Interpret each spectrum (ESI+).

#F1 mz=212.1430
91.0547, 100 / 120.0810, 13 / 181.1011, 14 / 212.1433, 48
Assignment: [M+H]+ of C15H17N; a weak lead is dibemethine, CN(Cc1ccccc1)Cc1ccccc1 or something close to it. Likely class: Benzene and substituted derivatives. RT = 174 s.
Possible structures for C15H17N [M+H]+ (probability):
  0.46 dibemethine, CN(Cc1ccccc1)Cc1ccccc1
  0.54 not listed
Assigned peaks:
  212.1433 precursor
  181.1011 C14H13+ (loss of CH5N)
  120.0810 C8H10N+ (loss of C7H8)
  91.0547 C7H7+

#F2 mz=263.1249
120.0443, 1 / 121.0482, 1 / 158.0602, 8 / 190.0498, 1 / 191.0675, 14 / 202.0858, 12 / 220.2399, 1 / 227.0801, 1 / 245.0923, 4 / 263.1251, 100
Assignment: No confident formula. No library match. RT = 178 s

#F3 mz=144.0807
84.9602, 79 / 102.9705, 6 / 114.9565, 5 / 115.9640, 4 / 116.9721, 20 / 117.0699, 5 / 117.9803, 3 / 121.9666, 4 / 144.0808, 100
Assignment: Best ion formula, uncertain: C10H10N+. RT = 178 s

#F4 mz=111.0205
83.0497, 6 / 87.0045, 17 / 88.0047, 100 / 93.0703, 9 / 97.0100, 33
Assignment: No confident formula. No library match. RT = 179 s

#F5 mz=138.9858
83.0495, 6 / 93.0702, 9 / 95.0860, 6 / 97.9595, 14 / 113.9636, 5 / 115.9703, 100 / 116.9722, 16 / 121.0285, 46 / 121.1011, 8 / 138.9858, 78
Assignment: No confident formula. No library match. RT = 181 s

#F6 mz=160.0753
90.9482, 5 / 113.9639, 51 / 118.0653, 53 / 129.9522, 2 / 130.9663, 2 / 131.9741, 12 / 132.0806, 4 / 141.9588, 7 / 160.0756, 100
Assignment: Best ion formula, uncertain: C10H10NO+. This spectrum alone may not be enough to confirm it. RT = 181 s

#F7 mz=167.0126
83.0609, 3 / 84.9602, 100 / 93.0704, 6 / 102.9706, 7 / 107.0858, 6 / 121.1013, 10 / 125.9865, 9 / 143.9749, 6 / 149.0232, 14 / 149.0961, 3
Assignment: No confident formula. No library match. RT = 183 s

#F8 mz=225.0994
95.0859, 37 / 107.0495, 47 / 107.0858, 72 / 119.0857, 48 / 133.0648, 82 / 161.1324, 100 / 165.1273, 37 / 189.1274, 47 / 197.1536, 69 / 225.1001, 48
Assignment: Fragments with one fitting formula: 119.0857 C9H11+, 107.0858 C8H11+, 107.0495 C7H7O+, 95.0859 C7H11+. No confident formula. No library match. RT = 184 s

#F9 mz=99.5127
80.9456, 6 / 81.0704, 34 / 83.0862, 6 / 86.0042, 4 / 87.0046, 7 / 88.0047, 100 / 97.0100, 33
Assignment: No confident formula. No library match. RT = 186 s

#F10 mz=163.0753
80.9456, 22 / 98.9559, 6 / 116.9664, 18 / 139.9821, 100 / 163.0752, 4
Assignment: Best ion formula, uncertain: C10H11O2+. This spectrum alone may not be enough to confirm it. Much of the strong signal is not assigned to this ion. RT = 189 s

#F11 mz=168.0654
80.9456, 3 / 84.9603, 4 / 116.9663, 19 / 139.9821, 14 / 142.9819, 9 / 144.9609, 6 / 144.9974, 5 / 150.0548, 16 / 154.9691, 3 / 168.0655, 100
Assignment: Best ion formula, uncertain: C8H10NO3+. This spectrum alone may not be enough to confirm it. RT = 190 s

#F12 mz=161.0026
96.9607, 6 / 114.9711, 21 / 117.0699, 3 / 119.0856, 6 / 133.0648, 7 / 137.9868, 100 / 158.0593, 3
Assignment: Reads as inorganic or metal-containing ion. RT = 190 s

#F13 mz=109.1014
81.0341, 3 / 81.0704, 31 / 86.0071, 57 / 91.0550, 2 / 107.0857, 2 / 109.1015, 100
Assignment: Best ion formula, uncertain: C8H13+. May be an in-source fragment. RT = 190 s

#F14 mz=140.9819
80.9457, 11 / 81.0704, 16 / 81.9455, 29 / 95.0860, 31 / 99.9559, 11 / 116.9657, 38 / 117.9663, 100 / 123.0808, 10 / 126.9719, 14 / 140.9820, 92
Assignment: Reads as inorganic or metal-containing ion. RT = 192 s

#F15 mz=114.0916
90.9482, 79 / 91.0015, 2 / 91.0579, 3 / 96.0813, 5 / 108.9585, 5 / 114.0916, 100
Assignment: Best ion formula, uncertain: C6H12NO+. This scan alone may not settle the call. RT = 194 s

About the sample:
Species: Streptomyces albus
MS platform: Q Exactive
Preparation in this study: Grown on ISP2 agar 6 days; extracted with butanol or methanol; Q Exactive LC-MS/MS.
Sample: medium: ISP2 agar; time: 6 days; strain: J1074
Data set: Streptomyces albus J1074
